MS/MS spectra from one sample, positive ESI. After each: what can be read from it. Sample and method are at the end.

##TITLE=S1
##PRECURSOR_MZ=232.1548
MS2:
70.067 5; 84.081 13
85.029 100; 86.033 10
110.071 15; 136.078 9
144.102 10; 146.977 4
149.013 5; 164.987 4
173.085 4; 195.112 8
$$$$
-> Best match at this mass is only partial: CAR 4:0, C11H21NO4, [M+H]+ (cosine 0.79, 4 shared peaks). Ranked ion formulas (unconfirmed): C11H22NO4+ (48% of fragment height). Small ions: 85.029 C4H5O2+, 84.081 C5H10N+. Retention 1.1 min.

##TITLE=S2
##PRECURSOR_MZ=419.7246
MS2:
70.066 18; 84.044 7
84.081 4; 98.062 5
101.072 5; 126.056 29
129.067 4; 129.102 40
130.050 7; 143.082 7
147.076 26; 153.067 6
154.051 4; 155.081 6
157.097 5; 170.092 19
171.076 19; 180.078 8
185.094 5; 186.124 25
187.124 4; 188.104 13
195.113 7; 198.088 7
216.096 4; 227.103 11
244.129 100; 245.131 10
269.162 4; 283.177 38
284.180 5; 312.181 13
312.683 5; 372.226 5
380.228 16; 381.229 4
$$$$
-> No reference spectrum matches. No formula scored well. Small ions: 101.072 C4H9N2O+, 70.066 C4H8N+. Possible markers: 70.066 (proline immonium). Retention 1.1 min.

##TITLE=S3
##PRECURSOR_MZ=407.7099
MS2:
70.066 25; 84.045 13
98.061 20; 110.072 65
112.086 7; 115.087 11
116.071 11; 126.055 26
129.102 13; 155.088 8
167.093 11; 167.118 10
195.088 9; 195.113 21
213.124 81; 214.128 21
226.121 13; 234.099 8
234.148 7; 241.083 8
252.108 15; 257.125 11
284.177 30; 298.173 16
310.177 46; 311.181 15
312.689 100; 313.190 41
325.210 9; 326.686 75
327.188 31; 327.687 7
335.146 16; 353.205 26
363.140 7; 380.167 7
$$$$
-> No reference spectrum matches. No formula scored well. Small ions: 115.087 C5H11N2O+, 84.045 C4H6NO+, 70.066 C4H8N+. Possible markers: 70.066 (proline immonium). Retention 1.1 min.

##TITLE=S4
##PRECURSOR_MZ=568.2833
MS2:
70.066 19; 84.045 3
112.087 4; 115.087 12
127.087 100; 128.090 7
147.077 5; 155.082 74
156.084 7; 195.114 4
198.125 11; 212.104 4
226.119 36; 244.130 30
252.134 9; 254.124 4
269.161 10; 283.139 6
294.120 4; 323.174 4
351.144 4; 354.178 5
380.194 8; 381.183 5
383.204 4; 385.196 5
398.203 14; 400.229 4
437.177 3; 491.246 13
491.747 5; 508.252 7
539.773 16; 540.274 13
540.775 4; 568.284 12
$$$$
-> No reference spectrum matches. No formula scored well. Small ions: 115.087 C5H11N2O+, 70.066 C4H8N+. Possible markers: 70.066 (proline immonium). Retention 1.1 min.

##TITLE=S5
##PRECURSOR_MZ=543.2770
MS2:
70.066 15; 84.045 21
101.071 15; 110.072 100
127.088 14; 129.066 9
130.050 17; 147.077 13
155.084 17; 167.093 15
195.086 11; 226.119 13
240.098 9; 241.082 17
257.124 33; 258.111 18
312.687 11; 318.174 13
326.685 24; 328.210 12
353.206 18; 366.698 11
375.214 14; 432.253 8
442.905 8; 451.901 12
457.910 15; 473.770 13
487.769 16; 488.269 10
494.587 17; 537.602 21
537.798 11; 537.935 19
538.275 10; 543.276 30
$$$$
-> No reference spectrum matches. No formula scored well. Small ions: 101.071 C4H9N2O+, 84.045 C4H6NO+, 70.066 C4H8N+. Possible markers: 84.045 (glutamate or glutamine fragment). Retention 1.1 min.

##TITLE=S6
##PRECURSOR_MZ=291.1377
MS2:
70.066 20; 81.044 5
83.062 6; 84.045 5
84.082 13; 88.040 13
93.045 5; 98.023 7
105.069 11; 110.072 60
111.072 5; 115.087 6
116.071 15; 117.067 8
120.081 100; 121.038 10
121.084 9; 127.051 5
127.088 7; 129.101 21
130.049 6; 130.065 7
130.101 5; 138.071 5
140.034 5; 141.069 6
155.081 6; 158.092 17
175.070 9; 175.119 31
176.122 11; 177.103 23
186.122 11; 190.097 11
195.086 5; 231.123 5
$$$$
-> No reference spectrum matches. Ranked ion formulas (unconfirmed): C12H23N2O4S+ (87% of fragment height). Small ions: 120.081 C8H10N+, 116.071 C5H10NO2+, 70.066 C4H8N+. Possible markers: 120.081 (phenylalanine immonium), 70.066 (proline immonium). Retention 1.2 min.

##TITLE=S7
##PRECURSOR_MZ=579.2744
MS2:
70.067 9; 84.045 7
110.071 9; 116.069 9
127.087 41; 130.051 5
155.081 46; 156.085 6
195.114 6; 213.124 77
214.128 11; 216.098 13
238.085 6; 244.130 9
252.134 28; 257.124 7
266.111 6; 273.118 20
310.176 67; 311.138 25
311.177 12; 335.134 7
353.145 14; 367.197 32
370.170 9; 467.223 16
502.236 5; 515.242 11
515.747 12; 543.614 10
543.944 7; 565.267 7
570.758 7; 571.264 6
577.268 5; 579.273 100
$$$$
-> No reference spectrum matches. No formula scored well. Small ions: 116.069 C5H10NO2+, 84.045 C4H6NO+, 70.067 C4H8N+. Retention 1.2 min.

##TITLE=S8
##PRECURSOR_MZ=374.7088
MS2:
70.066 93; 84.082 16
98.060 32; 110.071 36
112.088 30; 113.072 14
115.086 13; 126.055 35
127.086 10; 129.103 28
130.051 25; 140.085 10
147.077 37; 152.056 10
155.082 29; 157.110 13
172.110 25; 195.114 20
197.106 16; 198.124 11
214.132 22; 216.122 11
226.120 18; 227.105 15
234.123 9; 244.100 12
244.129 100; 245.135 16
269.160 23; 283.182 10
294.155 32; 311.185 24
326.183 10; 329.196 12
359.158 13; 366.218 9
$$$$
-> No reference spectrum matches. No formula scored well. Small ions: 113.072 C5H9N2O+, 84.082 C5H10N+, 70.066 C4H8N+. Possible markers: 84.082 (lysine or pipecolate immonium), 70.066 (proline immonium). Retention 1.3 min.

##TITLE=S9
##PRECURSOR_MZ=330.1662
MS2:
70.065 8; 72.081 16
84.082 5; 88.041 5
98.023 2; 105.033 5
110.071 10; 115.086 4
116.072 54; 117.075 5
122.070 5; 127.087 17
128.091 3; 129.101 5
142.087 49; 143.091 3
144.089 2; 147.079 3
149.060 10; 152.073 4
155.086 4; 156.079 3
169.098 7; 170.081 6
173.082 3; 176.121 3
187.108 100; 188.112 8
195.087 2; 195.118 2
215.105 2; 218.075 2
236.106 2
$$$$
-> Main product ions: 187.108 C8H15N2O3+, 149.060 C9H9O2+, 142.087 C7H12NO2+, 127.087 C6H11N2O+, 116.072 C5H10NO2+, 72.081 C4H10N+. Likely Asp-Val-Pro, CC(C)C(NC(=O)C(N)CC(=O)O)C(=O)N1CCCC1C(=O)O or a close isomer (C14H23N3O6, [M+H]+). Retention 1.3 min.
Chance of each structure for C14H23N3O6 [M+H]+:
- Asp-Val-Pro, CC(C)C(NC(=O)C(N)CC(=O)O)C(=O)N1CCCC1C(=O)O, p=71%
- none of these, p=29%

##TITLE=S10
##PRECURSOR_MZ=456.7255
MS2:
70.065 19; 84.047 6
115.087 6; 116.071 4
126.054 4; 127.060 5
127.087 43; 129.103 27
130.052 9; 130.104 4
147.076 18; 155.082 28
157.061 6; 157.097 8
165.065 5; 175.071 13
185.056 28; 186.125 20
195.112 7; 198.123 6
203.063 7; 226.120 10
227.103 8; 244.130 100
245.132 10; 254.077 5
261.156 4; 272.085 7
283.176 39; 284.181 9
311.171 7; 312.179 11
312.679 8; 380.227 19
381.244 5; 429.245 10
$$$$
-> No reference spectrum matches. No formula scored well. Small ions: 147.076 C5H11N2O3+, 115.087 C5H11N2O+, 70.065 C4H8N+. Possible markers: 70.065 (proline immonium). Retention 1.3 min.

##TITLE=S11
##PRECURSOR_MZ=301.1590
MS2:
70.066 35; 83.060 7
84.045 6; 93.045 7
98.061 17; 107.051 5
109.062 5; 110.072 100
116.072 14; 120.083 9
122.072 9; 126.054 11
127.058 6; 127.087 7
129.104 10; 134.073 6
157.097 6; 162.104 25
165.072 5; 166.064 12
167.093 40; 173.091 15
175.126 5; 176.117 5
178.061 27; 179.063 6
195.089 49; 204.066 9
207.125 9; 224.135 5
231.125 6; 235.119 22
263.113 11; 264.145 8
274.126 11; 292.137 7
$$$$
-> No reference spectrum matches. No formula scored well. Small ions: 129.104 C6H13N2O+, 116.072 C5H10NO2+, 70.066 C4H8N+. Possible markers: 70.066 (proline immonium). Retention 1.3 min.

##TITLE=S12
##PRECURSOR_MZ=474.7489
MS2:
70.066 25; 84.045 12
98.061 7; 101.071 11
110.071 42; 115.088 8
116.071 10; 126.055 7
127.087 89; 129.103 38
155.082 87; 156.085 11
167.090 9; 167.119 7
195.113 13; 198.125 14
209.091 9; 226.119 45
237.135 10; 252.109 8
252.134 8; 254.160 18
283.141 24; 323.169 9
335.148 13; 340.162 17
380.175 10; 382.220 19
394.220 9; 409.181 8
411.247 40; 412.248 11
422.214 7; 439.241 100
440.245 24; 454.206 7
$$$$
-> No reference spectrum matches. No formula scored well. Small ions: 101.071 C4H9N2O+, 84.045 C4H6NO+, 70.066 C4H8N+. Possible markers: 70.066 (proline immonium). Retention 1.3 min.

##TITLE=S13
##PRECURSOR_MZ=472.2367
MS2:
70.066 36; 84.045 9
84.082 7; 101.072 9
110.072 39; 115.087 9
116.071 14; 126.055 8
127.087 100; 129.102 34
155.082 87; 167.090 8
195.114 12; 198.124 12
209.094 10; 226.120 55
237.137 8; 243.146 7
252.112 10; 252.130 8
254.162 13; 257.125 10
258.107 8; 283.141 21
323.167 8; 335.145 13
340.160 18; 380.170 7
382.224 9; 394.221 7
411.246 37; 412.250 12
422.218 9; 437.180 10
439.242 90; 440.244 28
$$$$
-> Best ion formula, uncertain: C20H34N5O8+. The call may need more than this one scan. Retention 1.3 min.

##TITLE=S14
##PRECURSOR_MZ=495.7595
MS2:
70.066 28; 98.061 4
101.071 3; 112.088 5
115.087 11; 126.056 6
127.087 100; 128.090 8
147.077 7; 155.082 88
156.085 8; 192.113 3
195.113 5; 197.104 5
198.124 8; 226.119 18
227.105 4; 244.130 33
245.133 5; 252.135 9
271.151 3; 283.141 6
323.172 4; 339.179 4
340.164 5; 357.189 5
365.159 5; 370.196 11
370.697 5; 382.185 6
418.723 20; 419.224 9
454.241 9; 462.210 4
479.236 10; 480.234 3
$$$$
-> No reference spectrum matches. No formula scored well. Small ions: 115.087 C5H11N2O+, 70.066 C4H8N+. Possible markers: 70.066 (proline immonium). Retention 1.4 min.

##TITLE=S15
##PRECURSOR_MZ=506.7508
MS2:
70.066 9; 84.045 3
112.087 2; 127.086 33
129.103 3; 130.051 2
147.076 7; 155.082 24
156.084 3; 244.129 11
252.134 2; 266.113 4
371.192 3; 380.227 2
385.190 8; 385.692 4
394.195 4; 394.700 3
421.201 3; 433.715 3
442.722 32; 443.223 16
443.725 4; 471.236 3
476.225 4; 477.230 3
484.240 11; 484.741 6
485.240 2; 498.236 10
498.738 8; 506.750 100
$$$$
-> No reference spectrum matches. No formula scored well. Small ions: 84.045 C4H6NO+, 70.066 C4H8N+. Possible markers: 70.066 (proline immonium). Retention 1.4 min.

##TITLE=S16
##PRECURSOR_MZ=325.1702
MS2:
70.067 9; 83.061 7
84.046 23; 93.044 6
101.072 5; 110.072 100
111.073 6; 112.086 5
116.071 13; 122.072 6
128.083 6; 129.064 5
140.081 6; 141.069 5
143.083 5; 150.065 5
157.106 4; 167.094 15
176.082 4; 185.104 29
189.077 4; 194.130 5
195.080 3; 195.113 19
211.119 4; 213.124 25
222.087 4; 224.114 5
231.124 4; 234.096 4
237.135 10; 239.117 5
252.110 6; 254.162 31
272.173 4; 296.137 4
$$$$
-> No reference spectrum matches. No formula scored well. Small ions: 116.071 C5H10NO2+, 84.046 C4H6NO+, 70.067 C4H8N+. Possible markers: 84.046 (glutamate or glutamine fragment). Retention 1.5 min.

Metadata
Source: Homo sapiens
Instrument: maXis
Time: time point 7
Extract: methanol
Material: saliva
Study: SEED - Saliva Metabolomics
Tags: SEED, Saliva
Accession: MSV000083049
